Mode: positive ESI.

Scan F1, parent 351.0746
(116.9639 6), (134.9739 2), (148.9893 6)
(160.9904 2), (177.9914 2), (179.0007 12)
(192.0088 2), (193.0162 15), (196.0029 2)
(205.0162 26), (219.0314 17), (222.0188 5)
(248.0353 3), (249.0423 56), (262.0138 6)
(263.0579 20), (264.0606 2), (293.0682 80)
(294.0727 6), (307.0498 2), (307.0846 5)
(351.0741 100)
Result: Probably not a sample metabolite as such: iron adduct ion, FeC12H23O8+. Elutes at 1.8 min.

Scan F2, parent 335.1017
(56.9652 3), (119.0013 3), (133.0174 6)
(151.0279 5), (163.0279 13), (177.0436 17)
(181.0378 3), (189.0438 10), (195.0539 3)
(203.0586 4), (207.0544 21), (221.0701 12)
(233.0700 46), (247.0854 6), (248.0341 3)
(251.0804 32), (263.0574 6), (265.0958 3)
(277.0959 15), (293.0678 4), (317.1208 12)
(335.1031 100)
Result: Likely metal adduct ion. Elutes at 1.8 min.

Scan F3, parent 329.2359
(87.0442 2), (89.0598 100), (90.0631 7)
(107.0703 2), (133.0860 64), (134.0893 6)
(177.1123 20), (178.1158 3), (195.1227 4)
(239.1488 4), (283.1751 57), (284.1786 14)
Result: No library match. No formula scored well. Fragments with one fitting formula: 89.0598 C4H9O2+. Commonly read as 89.0598 (polyethylene glycol unit), though other structures fit. Elutes at 1.6 min.

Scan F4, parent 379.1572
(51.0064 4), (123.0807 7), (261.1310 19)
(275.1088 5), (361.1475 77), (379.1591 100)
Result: Best ion formula, uncertain: C14H28NaO10+. Elutes at 1.9 min.
Fragment ions: 123.0807 C8H11O+; 261.1310 C10H22NaO6+; 361.1475 C14H26NaO9+; 379.1591 precursor

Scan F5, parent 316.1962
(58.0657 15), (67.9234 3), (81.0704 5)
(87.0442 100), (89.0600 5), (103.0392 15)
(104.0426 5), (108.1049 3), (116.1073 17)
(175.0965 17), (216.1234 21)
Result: Best ion formula, uncertain: C12H30NO8+. Another ion of the same compound would help confirm this. Elutes at 1.6 min.
Fragment ions: 58.0657 C3H8N+; 81.0704 C6H9+; 87.0442 C4H7O2+; 89.0600 C4H9O2+; 103.0392 C4H7O3+; 116.1073 C6H14NO+; 216.1234 C10H18NO4+

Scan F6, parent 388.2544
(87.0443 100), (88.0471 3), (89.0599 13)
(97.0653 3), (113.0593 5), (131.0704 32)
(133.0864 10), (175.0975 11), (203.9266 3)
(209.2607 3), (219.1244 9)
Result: Tentatively Octaethylene glycol, OCCOCCOCCOCCOCCOCCOCCOCCO (C16H34O9, [M+NH4]+). Likely class: Organooxygen compounds. Elutes at 1.9 min.
Ranked candidates for C16H34O9 [M+NH4]+: Octaethylene glycol, OCCOCCOCCOCCOCCOCCOCCOCCO (0.65); not listed (0.35)
Fragment ions: 87.0443 C4H7O2+; 89.0599 C4H9O2+; 113.0593 C6H9O2+; 131.0704 C6H11O3+; 175.0975 C8H15O4+

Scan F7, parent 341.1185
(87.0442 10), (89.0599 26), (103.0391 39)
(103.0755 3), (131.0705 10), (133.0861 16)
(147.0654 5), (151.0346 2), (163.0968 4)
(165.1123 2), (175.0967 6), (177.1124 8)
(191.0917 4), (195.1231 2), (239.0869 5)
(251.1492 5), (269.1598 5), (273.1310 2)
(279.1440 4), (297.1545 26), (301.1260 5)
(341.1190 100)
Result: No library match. No formula scored well. Fragments with one fitting formula: 163.0968 C7H15O4+, 147.0654 C6H11O4+, 131.0705 C6H11O3+, 103.0755 C5H11O2+, 103.0391 C4H7O3+, 89.0599 C4H9O2+, 87.0442 C4H7O2+. Commonly read as 89.0599 (polyethylene glycol unit), though other structures fit. Elutes at 1.9 min.

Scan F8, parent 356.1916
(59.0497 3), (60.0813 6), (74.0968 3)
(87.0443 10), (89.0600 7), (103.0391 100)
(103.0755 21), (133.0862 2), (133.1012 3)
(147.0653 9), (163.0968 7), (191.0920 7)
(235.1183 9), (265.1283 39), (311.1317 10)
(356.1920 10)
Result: Tentatively CCOC(=O)COCCOCCOCCOCCOCC(=O)O (C14H26O9, [M+NH4]+). Likely class: Carboxylic acids and derivatives. Elutes at 1.9 min.
Ranked candidates for C14H26O9 [M+NH4]+: CCOC(=O)COCCOCCOCCOCCOCC(=O)O (0.70); not listed (0.30)
Fragment ions: 87.0443 C4H7O2+; 89.0600 C4H9O2+; 103.0391 C4H7O3+; 103.0755 C5H11O2+; 147.0653 C6H11O4+; 163.0968 C7H15O4+; 191.0920 C8H15O5+; 235.1183 C10H19O6+; 265.1283 C11H21O7+; 356.1920 precursor

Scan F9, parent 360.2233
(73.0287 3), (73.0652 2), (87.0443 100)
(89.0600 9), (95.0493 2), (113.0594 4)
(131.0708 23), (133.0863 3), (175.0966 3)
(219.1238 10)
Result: Best ion formula, uncertain: C14H34NO9+. Another ion of the same compound would help confirm this. Elutes at 1.9 min.
Fragment ions: 87.0443 C4H7O2+; 89.0600 C4H9O2+; 113.0594 C6H9O2+; 131.0708 C6H11O3+

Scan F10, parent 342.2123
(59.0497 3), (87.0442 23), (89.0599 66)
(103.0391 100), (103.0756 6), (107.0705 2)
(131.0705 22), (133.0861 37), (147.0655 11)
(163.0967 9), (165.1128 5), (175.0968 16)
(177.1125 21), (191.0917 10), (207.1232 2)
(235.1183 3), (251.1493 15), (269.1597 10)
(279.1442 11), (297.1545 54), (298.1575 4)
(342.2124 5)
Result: Tentatively CCOC(=O)COCCOCCOCCOCCOCCO or a related isomer (C14H28O8, [M+NH4]+). Elutes at 1.9 min.
Ranked candidates for C14H28O8 [M+NH4]+: CCOC(=O)COCCOCCOCCOCCOCCO (0.42); not listed (0.58)
Fragment ions: 87.0442 C4H7O2+; 89.0599 C4H9O2+; 103.0391 C4H7O3+; 103.0756 C5H11O2+; 131.0705 C6H11O3+; 147.0655 C6H11O4+; 163.0967 C7H15O4+; 165.1128 C7H17O4+; 175.0968 C8H15O4+; 251.1493 C11H23O6+; 269.1597 C11H25O7+; 279.1442 C12H23O7+; 297.1545 C12H25O8+; 342.2124 precursor

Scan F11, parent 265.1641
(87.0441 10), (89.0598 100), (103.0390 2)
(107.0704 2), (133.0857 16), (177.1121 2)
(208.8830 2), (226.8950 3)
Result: Best ion formula, uncertain: C12H25O6+. Likely class: Organooxygen compounds. Elutes at 1.7 min.
Ranked candidates: Hexaethylene glycol, OCCOCCOCCOCCOCCOCCO as [M+H-H2O]+ (0.30); 18-Crown-6, C1COCCOCCOCCOCCOCCO1 as [M+H]+ (0.23); not listed (0.47)
Fragment ions: 87.0441 C4H7O2+; 89.0598 C4H9O2+

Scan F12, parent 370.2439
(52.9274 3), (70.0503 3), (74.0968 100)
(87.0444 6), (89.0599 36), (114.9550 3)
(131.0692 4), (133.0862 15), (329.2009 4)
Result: Best ion formula, uncertain: C16H36NO8+. Another ion of the same compound would help confirm this. Elutes at 1.9 min.
Fragment ions: 74.0968 C4H12N+; 87.0444 C4H7O2+; 89.0599 C4H9O2+

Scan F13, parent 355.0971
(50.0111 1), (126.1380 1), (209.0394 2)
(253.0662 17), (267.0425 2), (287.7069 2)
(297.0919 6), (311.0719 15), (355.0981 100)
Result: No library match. Ranked ion formulas (unconfirmed): C20H16FO5+ (score 0.58, explains 71%). Assuming C20H16FO5+: main product ions: 311.0719 C18H12FO4+, 297.0919 C18H14FO3+, 253.0662 C16H10FO2+. Precursor loses C6H10O4 to 209.0394. Elutes at 1.6 min.

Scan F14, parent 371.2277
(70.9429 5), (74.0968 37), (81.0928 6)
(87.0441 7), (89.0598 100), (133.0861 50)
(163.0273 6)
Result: Likely Octaethylene glycol, OCCOCCOCCOCCOCCOCCOCCOCCO (C16H34O9, [M+H]+). Elutes at 1.5 min.
Ranked candidates for C16H34O9 [M+H]+: Octaethylene glycol, OCCOCCOCCOCCOCCOCCOCCOCCO (0.75); not listed (0.25)
Fragment ions: 87.0441 C4H7O2+; 89.0598 C4H9O2+ (*CCOCCO)

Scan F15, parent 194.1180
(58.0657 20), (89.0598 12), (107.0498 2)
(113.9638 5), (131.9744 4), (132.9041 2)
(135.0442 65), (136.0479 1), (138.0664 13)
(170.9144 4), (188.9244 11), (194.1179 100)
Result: Tentatively (4-carboxyphenyl)methyl-trimethylazanium, C[N+](C)(C)Cc1ccc(C(=O)O)cc1 (C11H16NO2, [M]+). A better scan would help confirm this. Elutes at 1.9 min.
Ranked candidates for C11H16NO2 [M]+: (4-carboxyphenyl)methyl-trimethylazanium, C[N+](C)(C)Cc1ccc(C(=O)O)cc1 (0.61); (3-carboxyphenyl)methyl-trimethylazanium, C[N+](C)(C)Cc1cccc(C(=O)O)c1 (0.03); not listed (0.36)
Fragment ions: 58.0657 C3H8N+; 135.0442 C8H7O2+; 194.1179 precursor

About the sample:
Mass spectrometer: Q Exactive
Study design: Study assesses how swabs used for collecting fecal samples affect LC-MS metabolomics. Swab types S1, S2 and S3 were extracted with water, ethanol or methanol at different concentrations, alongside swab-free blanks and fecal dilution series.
Method: C18 RP-UHPLC Q Exactive positive
Run type: blank
Title: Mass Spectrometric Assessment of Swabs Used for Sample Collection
